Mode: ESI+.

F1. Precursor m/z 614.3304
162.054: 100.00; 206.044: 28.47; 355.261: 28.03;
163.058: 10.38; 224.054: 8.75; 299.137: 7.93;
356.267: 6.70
Tentative formulas, best first: C32H49NNaO9+ (98% of fragment height). Retention time: 5.6 min.

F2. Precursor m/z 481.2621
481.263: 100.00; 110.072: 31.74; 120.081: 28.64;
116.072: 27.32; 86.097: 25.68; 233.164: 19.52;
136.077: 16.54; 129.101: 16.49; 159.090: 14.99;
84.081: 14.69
Fragments with one fitting formula: 120.081 C8H10N+, 86.097 C5H12N+, 84.081 C5H10N+. Commonly read as 120.081 (phenylalanine immonium), 86.097 (leucine or isoleucine immonium), 84.081 (lysine or pipecolate immonium), though other structures fit. Retention time: 3.3 min.

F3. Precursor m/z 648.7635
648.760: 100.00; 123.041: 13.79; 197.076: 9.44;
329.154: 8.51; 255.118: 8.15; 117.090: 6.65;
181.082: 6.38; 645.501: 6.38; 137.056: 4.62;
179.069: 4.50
Unknown. Retention time: 9.6 min.

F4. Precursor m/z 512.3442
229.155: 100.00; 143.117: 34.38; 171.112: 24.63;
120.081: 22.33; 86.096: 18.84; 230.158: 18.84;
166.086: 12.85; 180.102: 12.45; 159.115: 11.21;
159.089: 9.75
Ion C25H46N5O6+, likely [M+H]+ of C25H45N5O6; structure open. A better scan would help confirm this. Retention time: 4.1 min.
Peaks: 229.155 C11H21N2O3+; 180.102 C10H14NO2+; 171.112 C8H15N2O2+; 166.086 C9H12NO2+; 143.117 C7H15N2O+; 120.081 C8H10N+; 86.096 C5H12N+

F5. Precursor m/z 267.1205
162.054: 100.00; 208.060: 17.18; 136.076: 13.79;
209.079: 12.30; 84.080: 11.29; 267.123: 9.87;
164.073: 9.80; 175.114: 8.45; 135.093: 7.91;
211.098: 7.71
Fragments with one fitting formula: 136.076 C8H10NO+, 84.080 C5H10N+. Retention time: 2.2 min.

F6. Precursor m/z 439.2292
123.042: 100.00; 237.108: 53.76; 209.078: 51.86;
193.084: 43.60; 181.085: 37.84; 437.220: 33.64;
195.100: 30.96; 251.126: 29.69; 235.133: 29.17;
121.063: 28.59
Tentative formulas, best first: C21H36NaO8+ (95% of fragment height). Retention time: 12.0 min.

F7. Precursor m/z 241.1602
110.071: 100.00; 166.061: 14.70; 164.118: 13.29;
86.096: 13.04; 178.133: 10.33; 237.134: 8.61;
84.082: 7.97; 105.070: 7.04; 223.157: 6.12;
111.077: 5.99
Fragments with one fitting formula: 105.070 C8H9+. Retention time: 3.3 min.

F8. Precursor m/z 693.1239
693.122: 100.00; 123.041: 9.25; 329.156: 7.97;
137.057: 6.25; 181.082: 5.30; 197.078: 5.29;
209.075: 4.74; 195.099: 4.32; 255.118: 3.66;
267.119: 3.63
Not annotated. Retention time: 9.5 min.

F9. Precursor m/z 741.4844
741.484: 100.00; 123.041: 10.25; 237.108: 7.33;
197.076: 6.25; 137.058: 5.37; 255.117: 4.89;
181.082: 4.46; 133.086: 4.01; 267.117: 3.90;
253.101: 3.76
No confident match or formula. Retention time: 9.6 min.

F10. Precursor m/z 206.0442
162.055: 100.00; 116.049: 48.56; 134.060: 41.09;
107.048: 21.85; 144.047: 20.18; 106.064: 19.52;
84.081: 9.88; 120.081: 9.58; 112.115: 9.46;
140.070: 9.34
Ion C10H8NO4+, likely [M+H]+ of C10H7NO4; structure open. Retention time: 0.5 min.
Peaks: 162.055 C9H8NO2+ (loss of CO2); 134.060 C8H8NO+ (loss of C2O3); 116.049 C8H6N+ (loss of C2H2O4); 107.048 C7H7O+ (loss of C3HNO3); 106.064 C7H8N+ (loss of C3O4)

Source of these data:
Organism: Mus musculus
Instrument: maXis
Preparation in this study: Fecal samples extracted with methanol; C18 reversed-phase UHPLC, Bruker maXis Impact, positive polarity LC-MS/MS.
Material: feces
Method: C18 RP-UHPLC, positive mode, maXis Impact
Extract: methanol
Study: SEED Mouse Fecal
Keywords: mouse, fecal, SEED
MassIVE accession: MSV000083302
